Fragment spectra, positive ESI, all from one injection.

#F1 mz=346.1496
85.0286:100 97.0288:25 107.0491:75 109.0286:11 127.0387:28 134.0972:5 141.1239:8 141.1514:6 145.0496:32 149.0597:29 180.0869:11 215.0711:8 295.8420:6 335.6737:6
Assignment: Tentatively O=C(O)CCc1ccc(OC2OC(CO)C(O)C(O)C2O)cc1 or a related isomer (C15H20O8, [M+NH4]+). Likely class: Organooxygen compounds. Observed at 1.5 min.
Candidates for C15H20O8 [M+NH4]+, with the chance of each: O=C(O)CCc1ccc(OC2OC(CO)C(O)C(O)C2O)cc1, p=0.58; COC(=O)Cc1ccc(OC2OC(CO)C(O)C(O)C2O)cc1, p=0.11; Dihydromelilotoside, O=C(O)CCc1ccccc1OC1OC(CO)C(O)C(O)C1O, p=0.04; none of these, p=0.27
Peak formulas, by exact mass: m/z 215.0711 C13H11O3+; m/z 180.0869 C6H14NO5+; m/z 149.0597 C9H9O2+; m/z 145.0496 C6H9O4+; m/z 127.0387 C6H7O3+; m/z 109.0286 C6H5O2+; m/z 107.0491 C7H7O+; m/z 97.0288 C5H5O2+; m/z 85.0286 C4H5O2+

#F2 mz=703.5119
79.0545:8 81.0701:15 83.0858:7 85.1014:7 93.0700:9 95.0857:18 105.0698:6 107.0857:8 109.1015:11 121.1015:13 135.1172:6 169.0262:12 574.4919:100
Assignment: Composition C38H73NO8P+; not identified further. The selected precursor is its M+1 isotope peak. Observed at 6.0 min.

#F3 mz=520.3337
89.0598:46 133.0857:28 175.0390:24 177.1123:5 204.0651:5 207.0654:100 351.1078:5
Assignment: [M+NH4]+ of C22H46O12, probably undecaethylene glycol, OCCOCCOCCOCCOCCOCCOCCOCCOCCOCCOCCO. Likely class: Organooxygen compounds. Observed at 2.3 min.
Candidates for C22H46O12 [M+NH4]+, with the chance of each: undecaethylene glycol, OCCOCCOCCOCCOCCOCCOCCOCCOCCOCCOCCO, p=0.78; none of these, p=0.22
Peak formulas, by exact mass: m/z 207.0654 C11H11O4+; m/z 204.0651 C11H10NO3+; m/z 177.1123 C8H17O4+ (piece *CCOCCOCCOCCO); m/z 175.0390 C10H7O3+; m/z 133.0857 C6H13O3+ (piece *CCOCCOCCO); m/z 89.0598 C4H9O2+ (piece *CCOCCO)

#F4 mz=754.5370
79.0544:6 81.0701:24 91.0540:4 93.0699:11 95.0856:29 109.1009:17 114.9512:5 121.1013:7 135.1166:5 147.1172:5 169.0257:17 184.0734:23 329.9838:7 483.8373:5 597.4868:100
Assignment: Best ion formula, uncertain: C42H77NO8P+. Observed at 5.8 min.
Peak formulas, by exact mass: m/z 184.0734 C5H15NO4P+; m/z 169.0257 C4H10O5P+; m/z 147.1172 C11H15+; m/z 135.1166 C10H15+; m/z 121.1013 C9H13+; m/z 109.1009 C8H13+; m/z 95.0856 C7H11+; m/z 93.0699 C7H9+; m/z 91.0540 C7H7+; m/z 81.0701 C6H9+; m/z 79.0544 C6H7+

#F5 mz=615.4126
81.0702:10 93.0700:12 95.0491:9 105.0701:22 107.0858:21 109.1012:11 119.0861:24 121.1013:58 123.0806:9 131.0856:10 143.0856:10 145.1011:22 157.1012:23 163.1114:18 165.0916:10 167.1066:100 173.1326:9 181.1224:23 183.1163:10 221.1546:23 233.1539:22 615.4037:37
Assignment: By mass alone: 173.1326 C13H17+, 165.0916 C10H13O2+, 157.1012 C12H13+, 145.1011 C11H13+, 143.0856 C11H11+, 131.0856 C10H11+, 123.0806 C8H11O+, 121.1013 C9H13+, 119.0861 C9H11+, 109.1012 C8H13+, 107.0858 C8H11+, 105.0701 C8H9+, 95.0491 C6H7O+, 93.0700 C7H9+, 81.0702 C6H9+. Tentative formulas, best first: C33H59O10+, score 0.29. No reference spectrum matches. Observed at 4.8 min.

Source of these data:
Species: Cucumis melo (melon)
Instrument: Q Exactive
Time: 5 days
Material: leaves
Treatment: untreated control
Title: bacterized leaves
